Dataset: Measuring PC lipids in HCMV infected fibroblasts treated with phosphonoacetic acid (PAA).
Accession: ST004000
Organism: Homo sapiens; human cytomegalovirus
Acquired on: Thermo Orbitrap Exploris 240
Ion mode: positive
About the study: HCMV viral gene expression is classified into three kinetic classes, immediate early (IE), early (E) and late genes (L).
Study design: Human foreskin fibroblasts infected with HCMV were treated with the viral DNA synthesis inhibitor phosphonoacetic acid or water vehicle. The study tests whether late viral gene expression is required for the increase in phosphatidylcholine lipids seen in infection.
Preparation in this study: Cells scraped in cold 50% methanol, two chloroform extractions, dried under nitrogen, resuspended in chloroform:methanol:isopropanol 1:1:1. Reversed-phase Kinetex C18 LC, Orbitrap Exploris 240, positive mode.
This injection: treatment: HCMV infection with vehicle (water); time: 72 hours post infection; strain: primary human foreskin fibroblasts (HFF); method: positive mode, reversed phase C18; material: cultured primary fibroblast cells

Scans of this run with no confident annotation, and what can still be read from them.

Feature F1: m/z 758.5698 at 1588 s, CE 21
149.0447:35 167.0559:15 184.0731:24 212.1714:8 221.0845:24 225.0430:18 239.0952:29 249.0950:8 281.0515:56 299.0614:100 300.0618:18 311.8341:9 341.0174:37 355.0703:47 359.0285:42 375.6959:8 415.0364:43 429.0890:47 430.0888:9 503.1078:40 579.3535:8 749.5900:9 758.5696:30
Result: Unassigned. The spectrum may be mixed.

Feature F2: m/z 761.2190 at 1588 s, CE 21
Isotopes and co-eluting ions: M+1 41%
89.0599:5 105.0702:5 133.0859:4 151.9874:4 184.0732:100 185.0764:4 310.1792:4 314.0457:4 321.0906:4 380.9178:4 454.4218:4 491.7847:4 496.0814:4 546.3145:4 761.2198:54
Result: Unknown.

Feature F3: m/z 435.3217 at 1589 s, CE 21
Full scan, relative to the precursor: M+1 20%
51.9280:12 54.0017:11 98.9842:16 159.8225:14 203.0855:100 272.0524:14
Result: Candidate ion formulas, none certain: C25H43N2O4+ (score 0.10, explains 35%).

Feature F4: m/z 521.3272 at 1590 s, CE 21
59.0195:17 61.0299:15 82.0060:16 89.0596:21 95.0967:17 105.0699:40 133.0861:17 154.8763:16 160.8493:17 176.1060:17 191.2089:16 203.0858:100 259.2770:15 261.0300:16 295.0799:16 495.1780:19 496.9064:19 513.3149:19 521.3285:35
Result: No annotation.

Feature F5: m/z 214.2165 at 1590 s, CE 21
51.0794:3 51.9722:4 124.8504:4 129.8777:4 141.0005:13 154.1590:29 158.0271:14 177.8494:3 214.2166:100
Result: Ion formula probably C13H28NO+. This spectrum alone may not be enough to confirm it.

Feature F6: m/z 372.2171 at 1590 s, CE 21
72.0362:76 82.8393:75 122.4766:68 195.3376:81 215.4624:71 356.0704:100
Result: Ion formula probably C22H30NO4+. A better scan would help confirm this. Some main peaks are unassigned, so the spectrum may be mixed.

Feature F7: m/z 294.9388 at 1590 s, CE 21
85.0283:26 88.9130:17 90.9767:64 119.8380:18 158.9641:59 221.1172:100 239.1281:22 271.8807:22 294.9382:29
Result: Likely inorganic or metal-containing ion. Confidence 0.80. The spectrum may be mixed.

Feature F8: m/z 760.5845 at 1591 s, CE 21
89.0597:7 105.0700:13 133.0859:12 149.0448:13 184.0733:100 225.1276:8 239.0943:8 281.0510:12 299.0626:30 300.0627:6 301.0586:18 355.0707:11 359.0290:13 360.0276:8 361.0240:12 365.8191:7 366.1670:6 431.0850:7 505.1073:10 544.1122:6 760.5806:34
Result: Unassigned. The spectrum may be mixed.

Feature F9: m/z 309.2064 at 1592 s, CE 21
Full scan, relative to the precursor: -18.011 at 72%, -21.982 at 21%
63.0887:12 85.0284:26[C4H5O2+] 86.0253:10 87.0202:11 115.0392:24[C5H7O3+] 221.1173:37[C13H17O3+] 253.1434:18[C14H21O4+] 277.1813:22 309.2051:100[precursor]
Result: Ion C18H29O4+, likely [M+H]+ of C18H28O4; structure open. Confidence 0.73.

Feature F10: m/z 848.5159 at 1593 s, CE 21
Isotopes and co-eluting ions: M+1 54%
89.0601:9 105.0699:19[C8H9+] 133.0861:20 225.1275:11[C16H17O+] 279.3141:7 373.2177:9 428.0441:7 513.0009:8 848.5151:100[precursor]
Result: Ion formula probably C46H74NO13+. A better scan would help confirm this. Confidence 0.82.

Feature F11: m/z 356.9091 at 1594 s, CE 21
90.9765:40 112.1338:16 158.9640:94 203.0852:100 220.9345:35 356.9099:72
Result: Likely inorganic or metal-containing ion. Confidence 0.80.

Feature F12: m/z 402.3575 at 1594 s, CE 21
62.0535:14 74.9651:15 90.9904:13 109.9311:15 283.2632:62[C18H35O2+] 402.3567:100[precursor]
Result: Ion formula probably C23H48NO4+. A better scan would help confirm this. Confidence 0.79.

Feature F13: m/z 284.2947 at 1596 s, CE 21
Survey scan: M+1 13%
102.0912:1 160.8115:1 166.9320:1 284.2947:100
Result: The ion is C18H38NO+.

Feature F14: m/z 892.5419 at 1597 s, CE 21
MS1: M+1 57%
105.0701:18[C8H9+] 133.0859:17 135.0498:4 177.1124:5 177.1694:5 225.1268:6[C16H17O+] 362.1132:5 542.7279:6 892.5413:100[precursor]
Result: Ion formula probably C48H78NO14+. Confidence 0.51.

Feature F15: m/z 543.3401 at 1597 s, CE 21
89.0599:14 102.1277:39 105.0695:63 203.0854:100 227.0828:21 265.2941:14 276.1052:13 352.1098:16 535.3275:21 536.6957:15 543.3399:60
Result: Unknown. The spectrum may be mixed.
